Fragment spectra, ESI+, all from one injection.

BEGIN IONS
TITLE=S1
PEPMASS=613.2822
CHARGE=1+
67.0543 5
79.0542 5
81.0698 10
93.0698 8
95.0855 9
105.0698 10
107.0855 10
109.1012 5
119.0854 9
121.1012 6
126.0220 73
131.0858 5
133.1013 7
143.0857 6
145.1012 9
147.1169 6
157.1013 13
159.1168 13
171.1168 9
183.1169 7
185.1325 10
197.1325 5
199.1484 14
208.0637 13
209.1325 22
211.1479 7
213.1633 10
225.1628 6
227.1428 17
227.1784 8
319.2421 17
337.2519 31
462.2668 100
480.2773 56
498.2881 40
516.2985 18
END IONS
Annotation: The ion is C26H49N2O10S2+. It comes off at 294 s.
Annotated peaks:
- 67.0543 = C5H7+
- 79.0542 = C6H7+
- 81.0698 = C6H9+
- 93.0698 = C7H9+
- 95.0855 = C7H11+
- 105.0698 = C8H9+
- 107.0855 = C8H11+
- 109.1012 = C8H13+
- 119.0854 = C9H11+
- 121.1012 = C9H13+
- 126.0220 = C2H8NO3S+
- 131.0858 = C10H11+
- 133.1013 = C10H13+
- 143.0857 = C11H11+
- 145.1012 = C11H13+
- 147.1169 = C11H15+
- 157.1013 = C12H13+
- 159.1168 = C12H15+
- 171.1168 = C13H15+
- 183.1169 = C14H15+
- 185.1325 = C14H17+
- 197.1325 = C15H17+
- 199.1484 = C15H19+
- 208.0637 = C7H14NO4S+
- 211.1479 = C16H19+
- 213.1633 = C16H21+
- 225.1628 = C17H21+
- 227.1428 = C16H19O+
- 227.1784 = C17H23+
- 516.2985 = C26H46NO7S+ (H3NO3S lost)

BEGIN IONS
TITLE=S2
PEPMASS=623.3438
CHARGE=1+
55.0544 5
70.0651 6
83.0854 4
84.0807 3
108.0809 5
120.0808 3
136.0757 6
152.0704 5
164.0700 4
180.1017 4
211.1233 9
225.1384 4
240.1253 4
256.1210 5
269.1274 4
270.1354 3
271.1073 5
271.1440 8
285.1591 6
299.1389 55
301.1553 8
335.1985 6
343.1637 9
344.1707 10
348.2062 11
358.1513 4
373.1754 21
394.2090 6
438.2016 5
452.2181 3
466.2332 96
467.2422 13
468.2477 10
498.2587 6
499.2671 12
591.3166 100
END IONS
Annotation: Ion C34H47N4O7+, likely [M+H]+ of C34H46N4O7; structure open. It comes off at 295 s.
Annotated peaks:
- 55.0544 = C4H7+
- 70.0651 = C4H8N+
- 83.0854 = C6H11+
- 108.0809 = C7H10N+
- 136.0757 = C8H10NO+
- 152.0704 = C8H10NO2+
- 211.1233 = C14H15N2+
- 225.1384 = C15H17N2+
- 271.1073 = C15H15N2O3+
- 271.1440 = C16H19N2O2+
- 285.1591 = C17H21N2O2+
- 299.1389 = C17H19N2O3+
- 301.1553 = C17H21N2O3+
- 344.1707 = C16H26NO7+
- 348.2062 = C22H26N3O+
- 373.1754 = C20H25N2O5+
- 438.2016 = C24H28N3O5+
- 466.2332 = C26H32N3O5+
- 467.2422 = C28H35O6+
- 468.2477 = C26H34N3O5+
- 498.2587 = C27H36N3O6+
- 591.3166 = C33H43N4O6+ (CH4O lost)

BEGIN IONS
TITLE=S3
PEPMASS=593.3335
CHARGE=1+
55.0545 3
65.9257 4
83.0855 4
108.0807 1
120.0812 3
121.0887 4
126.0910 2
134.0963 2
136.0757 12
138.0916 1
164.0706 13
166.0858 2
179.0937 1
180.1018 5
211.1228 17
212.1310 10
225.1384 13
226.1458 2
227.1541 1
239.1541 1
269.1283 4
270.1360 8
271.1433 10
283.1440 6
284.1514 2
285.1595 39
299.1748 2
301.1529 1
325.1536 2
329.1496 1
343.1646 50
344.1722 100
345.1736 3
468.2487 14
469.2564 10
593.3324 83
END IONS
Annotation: Ion C33H45N4O6+, likely [M+H]+ of C33H44N4O6; structure open. It comes off at 297 s.
Annotated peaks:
- 136.0757 = C8H10NO+
- 164.0706 = C9H10NO2+
- 180.1018 = C10H14NO2+
- 211.1228 = C14H15N2+
- 225.1384 = C15H17N2+
- 269.1283 = C16H17N2O2+
- 271.1433 = C16H19N2O2+
- 283.1440 = C17H19N2O2+
- 285.1595 = C17H21N2O2+
- 343.1646 = C19H23N2O4+
- 344.1722 = C19H24N2O4+•
- 468.2487 = C26H34N3O5+
- 593.3324 = precursor
Candidates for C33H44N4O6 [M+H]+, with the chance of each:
- CCC1=C(C)C(CC2=NC(=Cc3[nH]c(CC4NC(=O)C(C)C4CC)c(C)c3CCC(=O)O)C(CCC(=O)O)=C2C)NC1=O (in silico), p=17%
- none of these, p=83%

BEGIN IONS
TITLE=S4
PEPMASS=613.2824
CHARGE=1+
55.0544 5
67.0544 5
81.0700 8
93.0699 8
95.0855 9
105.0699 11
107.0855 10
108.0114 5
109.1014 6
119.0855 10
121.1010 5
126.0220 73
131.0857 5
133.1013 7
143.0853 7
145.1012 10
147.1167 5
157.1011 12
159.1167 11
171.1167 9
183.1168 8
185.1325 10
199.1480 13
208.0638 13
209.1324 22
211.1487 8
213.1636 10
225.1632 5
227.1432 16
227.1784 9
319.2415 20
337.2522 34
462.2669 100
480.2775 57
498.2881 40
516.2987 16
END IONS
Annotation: The ion is C26H49N2O10S2+. It comes off at 297 s.
Annotated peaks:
- 55.0544 = C4H7+
- 67.0544 = C5H7+
- 81.0700 = C6H9+
- 93.0699 = C7H9+
- 95.0855 = C7H11+
- 105.0699 = C8H9+
- 107.0855 = C8H11+
- 108.0114 = C2H6NO2S+
- 109.1014 = C8H13+
- 119.0855 = C9H11+
- 121.1010 = C9H13+
- 126.0220 = C2H8NO3S+
- 131.0857 = C10H11+
- 133.1013 = C10H13+
- 143.0853 = C11H11+
- 145.1012 = C11H13+
- 147.1167 = C11H15+
- 157.1011 = C12H13+
- 159.1167 = C12H15+
- 171.1167 = C13H15+
- 183.1168 = C14H15+
- 185.1325 = C14H17+
- 199.1480 = C15H19+
- 208.0638 = C7H14NO4S+
- 211.1487 = C16H19+
- 213.1636 = C16H21+
- 225.1632 = C17H21+
- 227.1432 = C16H19O+
- 227.1784 = C17H23+
- 516.2987 = C26H46NO7S+ (H3NO3S lost)

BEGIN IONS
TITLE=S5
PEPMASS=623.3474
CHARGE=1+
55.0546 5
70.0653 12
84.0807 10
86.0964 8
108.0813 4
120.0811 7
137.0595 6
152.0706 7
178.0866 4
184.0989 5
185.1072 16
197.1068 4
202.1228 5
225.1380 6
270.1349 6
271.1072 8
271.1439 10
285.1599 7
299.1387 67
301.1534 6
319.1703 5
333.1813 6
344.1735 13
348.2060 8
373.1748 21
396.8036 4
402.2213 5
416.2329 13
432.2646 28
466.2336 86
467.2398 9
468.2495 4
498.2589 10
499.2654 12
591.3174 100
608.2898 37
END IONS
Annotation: Ion C34H47N4O7+, likely [M+H]+ of C34H46N4O7; structure open. It comes off at 299 s.
Annotated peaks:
- 55.0546 = C4H7+
- 70.0653 = C4H8N+
- 84.0807 = C5H10N+
- 86.0964 = C5H12N+
- 108.0813 = C7H10N+
- 120.0811 = C8H10N+
- 137.0595 = C8H9O2+
- 152.0706 = C8H10NO2+
- 178.0866 = C10H12NO2+
- 185.1072 = C12H13N2+
- 197.1068 = C13H13N2+
- 202.1228 = C13H16NO+
- 225.1380 = C15H17N2+
- 271.1072 = C15H15N2O3+
- 271.1439 = C16H19N2O2+
- 285.1599 = C17H21N2O2+
- 299.1387 = C17H19N2O3+
- 319.1703 = C22H23O2+
- 333.1813 = C18H25N2O4+
- 344.1735 = C19H24N2O4+•
- 348.2060 = C22H26N3O+
- 373.1748 = C20H25N2O5+
- 416.2329 = C26H30N3O2+
- 432.2646 = C27H34N3O2+
- 466.2336 = C26H32N3O5+
- 468.2495 = C26H34N3O5+
- 498.2589 = C27H36N3O6+
- 591.3174 = C33H43N4O6+ (CH4O lost)

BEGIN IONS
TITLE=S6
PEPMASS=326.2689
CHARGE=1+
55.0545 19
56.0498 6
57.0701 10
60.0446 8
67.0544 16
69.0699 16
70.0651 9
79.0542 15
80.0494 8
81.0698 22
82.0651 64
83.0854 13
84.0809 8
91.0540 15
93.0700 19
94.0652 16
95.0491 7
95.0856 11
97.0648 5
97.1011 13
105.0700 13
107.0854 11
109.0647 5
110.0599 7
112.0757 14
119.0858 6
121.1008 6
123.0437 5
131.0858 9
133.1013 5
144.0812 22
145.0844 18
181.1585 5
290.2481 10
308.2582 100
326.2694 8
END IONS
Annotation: A weak lead: SPB 19:3;O3, C19H35NO3, [M+H]+. It comes off at 299 s.
Annotated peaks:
- 55.0545 = C4H7+
- 56.0498 = C3H6N+
- 57.0701 = C4H9+
- 60.0446 = C2H6NO+
- 67.0544 = C5H7+
- 69.0699 = C5H9+
- 70.0651 = C4H8N+
- 79.0542 = C6H7+
- 80.0494 = C5H6N+
- 81.0698 = C6H9+
- 82.0651 = C5H8N+
- 83.0854 = C6H11+
- 84.0809 = C5H10N+
- 91.0540 = C7H7+
- 93.0700 = C7H9+
- 94.0652 = C6H8N+
- 95.0491 = C6H7O+
- 95.0856 = C7H11+
- 97.0648 = C6H9O+
- 97.1011 = C7H13+
- 105.0700 = C8H9+
- 107.0854 = C8H11+
- 109.0647 = C7H9O+
- 110.0599 = C6H8NO+
- 112.0757 = C6H10NO+
- 119.0858 = C9H11+
- 121.1008 = C9H13+
- 123.0437 = C7H7O2+
- 131.0858 = C10H11+
- 133.1013 = C10H13+
- 144.0812 = C10H10N+
- 181.1585 = C12H21O+
- 290.2481 = C19H32NO+ (2 H2O lost)
- 308.2582 = C19H34NO2+ (H2O lost)
- 326.2694 = precursor

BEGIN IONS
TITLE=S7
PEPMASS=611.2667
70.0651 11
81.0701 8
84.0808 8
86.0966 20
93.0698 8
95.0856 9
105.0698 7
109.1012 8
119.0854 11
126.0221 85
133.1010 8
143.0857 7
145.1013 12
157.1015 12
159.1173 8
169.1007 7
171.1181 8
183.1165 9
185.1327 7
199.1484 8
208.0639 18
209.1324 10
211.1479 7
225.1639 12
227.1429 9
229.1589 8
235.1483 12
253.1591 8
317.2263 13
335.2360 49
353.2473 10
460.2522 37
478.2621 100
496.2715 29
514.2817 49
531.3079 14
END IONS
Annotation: Ion C26H47N2O10S2+, likely [M+NH4]+ of C26H43NO10S2; structure open. It comes off at 299 s.
Annotated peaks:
- 70.0651 = C4H8N+
- 81.0701 = C6H9+
- 84.0808 = C5H10N+
- 86.0966 = C5H12N+
- 93.0698 = C7H9+
- 95.0856 = C7H11+
- 105.0698 = C8H9+
- 109.1012 = C8H13+
- 119.0854 = C9H11+
- 126.0221 = C2H8NO3S+
- 133.1010 = C10H13+
- 143.0857 = C11H11+
- 145.1013 = C11H13+
- 157.1015 = C12H13+
- 159.1173 = C12H15+
- 169.1007 = C13H13+
- 183.1165 = C14H15+
- 185.1327 = C14H17+
- 199.1484 = C15H19+
- 208.0639 = C7H14NO4S+
- 211.1479 = C16H19+
- 225.1639 = C17H21+
- 227.1429 = C16H19O+
- 229.1589 = C16H21O+
- 253.1591 = C18H21O+
- 460.2522 = C22H38NO9+
- 514.2817 = C26H44NO7S+ (H3NO3S lost)
- 531.3079 = C26H47N2O7S+ (SO3 lost)
Candidates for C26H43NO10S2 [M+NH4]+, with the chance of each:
- CC(CCC(=O)NCCS(=O)(=O)O)C1CCC2C3C(=O)CC4CC(OS(=O)(=O)O)CCC4(C)C3CC(O)C12C (in silico), p=6%
- CC(CCC(=O)NCCS(=O)(=O)O)C1CCC2C3C(OS(=O)(=O)O)CC4CC(=O)CCC4(C)C3CC(O)C12C (in silico), p=4%
- none of these, p=90%

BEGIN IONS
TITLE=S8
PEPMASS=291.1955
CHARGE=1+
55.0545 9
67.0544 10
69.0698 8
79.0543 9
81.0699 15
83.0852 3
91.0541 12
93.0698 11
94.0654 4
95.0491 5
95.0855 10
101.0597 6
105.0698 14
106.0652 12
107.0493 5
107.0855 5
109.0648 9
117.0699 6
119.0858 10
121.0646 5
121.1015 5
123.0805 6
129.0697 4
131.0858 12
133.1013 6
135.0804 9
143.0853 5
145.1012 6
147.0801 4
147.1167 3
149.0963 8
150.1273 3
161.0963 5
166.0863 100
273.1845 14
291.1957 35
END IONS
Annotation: The ion is C18H27O3+. Some main peaks are unassigned, so the spectrum may be mixed. It comes off at 299 s.

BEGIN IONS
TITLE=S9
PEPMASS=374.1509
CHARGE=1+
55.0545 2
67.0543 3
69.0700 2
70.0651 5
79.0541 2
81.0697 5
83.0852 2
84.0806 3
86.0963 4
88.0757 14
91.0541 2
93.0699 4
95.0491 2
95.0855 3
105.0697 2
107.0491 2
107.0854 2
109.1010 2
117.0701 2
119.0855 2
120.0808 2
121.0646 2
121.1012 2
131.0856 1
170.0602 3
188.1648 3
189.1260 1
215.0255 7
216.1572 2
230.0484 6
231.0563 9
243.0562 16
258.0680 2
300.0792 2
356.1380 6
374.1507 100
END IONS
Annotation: Ranked ion formulas (unconfirmed): C19H21FN3O4+ (90% of fragment height); C20H25NO4P+ (94% of fragment height). The first would be C19H20FN3O4 as [M+H]+. If C19H21FN3O4+: assigned ions: 258.0680 C13H9FN3O2+, 243.0562 C13H8FN2O2+, 231.0563 C12H8FN2O2+, 131.0856 C10H11+, 121.1012 C9H13+, 121.0646 C8H9O+, 120.0808 C8H10N+, 119.0855 C9H11+, 109.1010 C8H13+, 107.0854 C8H11+, 107.0491 C7H7O+, 105.0697 C8H9+, 95.0855 C7H11+, 95.0491 C6H7O+, 93.0699 C7H9+, 91.0541 C7H7+, 88.0757 C4H10NO+, 86.0963 C5H12N+, 84.0806 C5H10N+, 83.0852 C6H11+, 81.0697 C6H9+, 79.0541 C6H7+, 70.0651 C4H8N+, 69.0700 C5H9+, 67.0543 C5H7+, 55.0545 C4H7+. It comes off at 301 s.

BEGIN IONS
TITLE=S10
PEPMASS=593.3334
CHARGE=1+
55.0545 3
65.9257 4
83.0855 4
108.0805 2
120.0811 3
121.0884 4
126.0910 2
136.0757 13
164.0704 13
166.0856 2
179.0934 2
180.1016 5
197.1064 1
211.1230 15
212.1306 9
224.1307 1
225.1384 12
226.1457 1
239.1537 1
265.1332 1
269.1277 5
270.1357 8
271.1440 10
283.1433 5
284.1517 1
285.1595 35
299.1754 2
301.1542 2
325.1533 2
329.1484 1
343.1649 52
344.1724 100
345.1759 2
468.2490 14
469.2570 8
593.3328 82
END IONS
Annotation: Ion C33H45N4O6+, likely [M+H]+ of C33H44N4O6; structure open. Class: Tetrapyrroles and derivatives. It comes off at 301 s.
Annotated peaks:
- 136.0757 = C8H10NO+
- 164.0704 = C9H10NO2+
- 180.1016 = C10H14NO2+
- 211.1230 = C14H15N2+
- 225.1384 = C15H17N2+
- 269.1277 = C16H17N2O2+
- 271.1440 = C16H19N2O2+
- 283.1433 = C17H19N2O2+
- 285.1595 = C17H21N2O2+
- 343.1649 = C19H23N2O4+
- 344.1724 = C19H24N2O4+•
- 468.2490 = C26H34N3O5+
- 593.3328 = precursor
Candidates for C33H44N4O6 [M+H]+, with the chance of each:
- CCC1=C(C)C(CC2=NC(=Cc3[nH]c(CC4NC(=O)C(C)C4CC)c(C)c3CCC(=O)O)C(CCC(=O)O)=C2C)NC1=O (in silico), p=17%
- none of these, p=83%

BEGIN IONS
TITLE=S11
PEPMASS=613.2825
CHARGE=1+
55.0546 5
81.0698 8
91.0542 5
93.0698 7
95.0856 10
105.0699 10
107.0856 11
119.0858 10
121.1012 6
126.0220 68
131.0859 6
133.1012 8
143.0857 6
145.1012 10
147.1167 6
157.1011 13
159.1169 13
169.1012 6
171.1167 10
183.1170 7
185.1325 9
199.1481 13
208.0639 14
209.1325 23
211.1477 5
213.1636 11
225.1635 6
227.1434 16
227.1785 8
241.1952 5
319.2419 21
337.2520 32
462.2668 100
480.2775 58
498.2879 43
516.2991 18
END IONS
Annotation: The ion is C26H49N2O10S2+. Class: Steroids and steroid derivatives. It comes off at 301 s.
Annotated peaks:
- 55.0546 = C4H7+
- 81.0698 = C6H9+
- 91.0542 = C7H7+
- 93.0698 = C7H9+
- 95.0856 = C7H11+
- 105.0699 = C8H9+
- 107.0856 = C8H11+
- 119.0858 = C9H11+
- 121.1012 = C9H13+
- 126.0220 = C2H8NO3S+
- 131.0859 = C10H11+
- 133.1012 = C10H13+
- 143.0857 = C11H11+
- 145.1012 = C11H13+
- 147.1167 = C11H15+
- 157.1011 = C12H13+
- 159.1169 = C12H15+
- 169.1012 = C13H13+
- 171.1167 = C13H15+
- 183.1170 = C14H15+
- 185.1325 = C14H17+
- 199.1481 = C15H19+
- 208.0639 = C7H14NO4S+
- 211.1477 = C16H19+
- 213.1636 = C16H21+
- 225.1635 = C17H21+
- 227.1434 = C16H19O+
- 227.1785 = C17H23+
- 241.1952 = C18H25+
- 516.2991 = C26H46NO7S+ (H3NO3S lost)

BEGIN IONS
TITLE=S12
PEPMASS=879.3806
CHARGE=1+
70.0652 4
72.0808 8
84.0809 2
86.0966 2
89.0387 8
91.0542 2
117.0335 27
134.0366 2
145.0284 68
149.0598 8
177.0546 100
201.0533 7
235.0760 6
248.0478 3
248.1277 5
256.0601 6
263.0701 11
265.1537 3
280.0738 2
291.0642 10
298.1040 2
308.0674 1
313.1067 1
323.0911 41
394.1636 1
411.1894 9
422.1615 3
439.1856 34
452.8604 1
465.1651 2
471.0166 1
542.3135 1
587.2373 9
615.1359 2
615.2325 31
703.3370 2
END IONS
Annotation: Ion C48H55N4O12+, likely [M+H]+ of C48H54N4O12; structure open. It comes off at 302 s.
Annotated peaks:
- 70.0652 = C4H8N+
- 72.0808 = C4H10N+
- 89.0387 = C7H5+
- 117.0335 = C8H5O+
- 145.0284 = C9H5O2+
- 149.0598 = C9H9O2+
- 177.0546 = C10H9O3+
- 235.0760 = C16H11O2+
- 248.1277 = C14H18NO3+
- 256.0601 = C14H10NO4+
- 263.0701 = C17H11O3+
- 291.0642 = C18H11O4+
- 323.0911 = C19H15O5+
- 439.1856 = C24H27N2O6+
- 587.2373 = C33H35N2O8+
- 615.2325 = C34H35N2O9+

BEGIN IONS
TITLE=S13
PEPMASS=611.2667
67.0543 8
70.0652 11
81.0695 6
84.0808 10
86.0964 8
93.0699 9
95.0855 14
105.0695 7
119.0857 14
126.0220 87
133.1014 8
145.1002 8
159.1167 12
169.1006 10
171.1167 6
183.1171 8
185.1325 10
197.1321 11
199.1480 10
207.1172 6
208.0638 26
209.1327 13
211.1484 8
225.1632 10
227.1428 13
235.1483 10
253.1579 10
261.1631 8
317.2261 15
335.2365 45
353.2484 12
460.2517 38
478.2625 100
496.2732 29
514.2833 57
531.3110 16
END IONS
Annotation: Ion C26H47N2O10S2+, likely [M+NH4]+ of C26H43NO10S2; structure open. It comes off at 303 s.
Annotated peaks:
- 67.0543 = C5H7+
- 70.0652 = C4H8N+
- 81.0695 = C6H9+
- 84.0808 = C5H10N+
- 86.0964 = C5H12N+
- 93.0699 = C7H9+
- 95.0855 = C7H11+
- 105.0695 = C8H9+
- 119.0857 = C9H11+
- 126.0220 = C2H8NO3S+
- 133.1014 = C10H13+
- 145.1002 = C11H13+
- 159.1167 = C12H15+
- 169.1006 = C13H13+
- 171.1167 = C13H15+
- 183.1171 = C14H15+
- 185.1325 = C14H17+
- 197.1321 = C15H17+
- 199.1480 = C15H19+
- 207.1172 = C16H15+
- 208.0638 = C7H14NO4S+
- 211.1484 = C16H19+
- 225.1632 = C17H21+
- 227.1428 = C16H19O+
- 353.2484 = C24H33O2+
- 514.2833 = C26H44NO7S+ (H3NO3S lost)
- 531.3110 = C26H47N2O7S+ (SO3 lost)
Candidates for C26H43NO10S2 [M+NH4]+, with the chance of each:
- CC(CCC(=O)NCCS(=O)(=O)O)C1CCC2C3C(=O)CC4CC(OS(=O)(=O)O)CCC4(C)C3CC(O)C12C (in silico), p=6%
- CC(CCC(=O)NCCS(=O)(=O)O)C1CCC2C3C(OS(=O)(=O)O)CC4CC(=O)CCC4(C)C3CC(O)C12C (in silico), p=4%
- none of these, p=90%

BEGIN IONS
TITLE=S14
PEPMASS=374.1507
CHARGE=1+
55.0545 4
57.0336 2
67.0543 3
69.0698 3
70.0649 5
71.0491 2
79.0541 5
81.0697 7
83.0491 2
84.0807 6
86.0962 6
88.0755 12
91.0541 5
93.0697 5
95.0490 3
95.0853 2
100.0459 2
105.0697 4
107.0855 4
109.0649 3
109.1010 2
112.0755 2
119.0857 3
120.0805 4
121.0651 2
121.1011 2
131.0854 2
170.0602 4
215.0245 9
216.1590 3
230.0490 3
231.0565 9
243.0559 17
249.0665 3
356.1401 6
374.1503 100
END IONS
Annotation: [M+H]+ of C19H20FN3O4; best candidate, uncertain: N-acetylciprofloxacin, CC(=O)N1CCN(c2cc3c(cc2F)c(=O)c(C(=O)O)cn3C2CC2)CC1. Class: Quinolines and derivatives. A better scan would help confirm this. It comes off at 305 s.
Annotated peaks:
- 55.0545 = C4H7+
- 57.0336 = C3H5O+
- 67.0543 = C5H7+
- 69.0698 = C5H9+
- 70.0649 = C4H8N+
- 71.0491 = C4H7O+
- 79.0541 = C6H7+
- 81.0697 = C6H9+
- 83.0491 = C5H7O+
- 84.0807 = C5H10N+
- 86.0962 = C5H12N+
- 88.0755 = C4H10NO+
- 91.0541 = C7H7+
- 93.0697 = C7H9+
- 95.0490 = C6H7O+
- 95.0853 = C7H11+
- 105.0697 = C8H9+
- 107.0855 = C8H11+
- 109.0649 = C7H9O+
- 109.1010 = C8H13+
- 112.0755 = C6H10NO+
- 120.0805 = C8H10N+
- 121.1011 = C9H13+
- 131.0854 = C10H11+
- 230.0490 = C12H7FN2O2+•
- 231.0565 = C12H8FN2O2+
- 249.0665 = C12H10FN2O3+
- 356.1401 = C19H19FN3O3+ (H2O lost)
- 374.1503 = precursor
Candidates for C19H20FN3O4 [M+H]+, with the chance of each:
- N-acetylciprofloxacin, CC(=O)N1CCN(c2cc3c(cc2F)c(=O)c(C(=O)O)cn3C2CC2)CC1, p=70%
- none of these, p=30%

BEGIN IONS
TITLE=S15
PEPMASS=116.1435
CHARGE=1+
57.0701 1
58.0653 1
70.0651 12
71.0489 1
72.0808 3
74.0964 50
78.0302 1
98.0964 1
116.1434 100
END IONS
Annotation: Ion C7H18N+, likely [M+H]+ of C7H17N; structure open. It comes off at 305 s.
Annotated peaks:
- 72.0808 = C4H10N+ (C3H8 lost)
- 74.0964 = C4H12N+ (C3H6 lost)
- 116.1434 = precursor

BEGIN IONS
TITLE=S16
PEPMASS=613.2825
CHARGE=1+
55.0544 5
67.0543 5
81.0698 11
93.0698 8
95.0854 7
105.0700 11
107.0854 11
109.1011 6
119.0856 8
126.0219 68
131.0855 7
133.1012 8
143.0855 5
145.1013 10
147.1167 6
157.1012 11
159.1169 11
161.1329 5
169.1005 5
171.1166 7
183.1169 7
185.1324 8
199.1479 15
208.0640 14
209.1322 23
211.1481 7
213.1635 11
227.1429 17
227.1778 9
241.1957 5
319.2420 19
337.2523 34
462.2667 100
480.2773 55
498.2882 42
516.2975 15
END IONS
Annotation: The ion is C26H49N2O10S2+. It comes off at 305 s.
Annotated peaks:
- 55.0544 = C4H7+
- 67.0543 = C5H7+
- 81.0698 = C6H9+
- 93.0698 = C7H9+
- 95.0854 = C7H11+
- 105.0700 = C8H9+
- 107.0854 = C8H11+
- 109.1011 = C8H13+
- 119.0856 = C9H11+
- 126.0219 = C2H8NO3S+
- 131.0855 = C10H11+
- 133.1012 = C10H13+
- 143.0855 = C11H11+
- 145.1013 = C11H13+
- 147.1167 = C11H15+
- 157.1012 = C12H13+
- 159.1169 = C12H15+
- 161.1329 = C12H17+
- 169.1005 = C13H13+
- 171.1166 = C13H15+
- 183.1169 = C14H15+
- 185.1324 = C14H17+
- 199.1479 = C15H19+
- 208.0640 = C7H14NO4S+
- 211.1481 = C16H19+
- 213.1635 = C16H21+
- 227.1429 = C16H19O+
- 241.1957 = C18H25+
- 516.2975 = C26H46NO7S+ (H3NO3S lost)

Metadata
Organism: Mus musculus
Acquired on: Q Exactive
Run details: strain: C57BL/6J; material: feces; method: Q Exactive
Study: Hyperglycemic Gut Antibiotic Resilience
Tags: amoxicillin, streptozotocin, mice, hyperglycemia
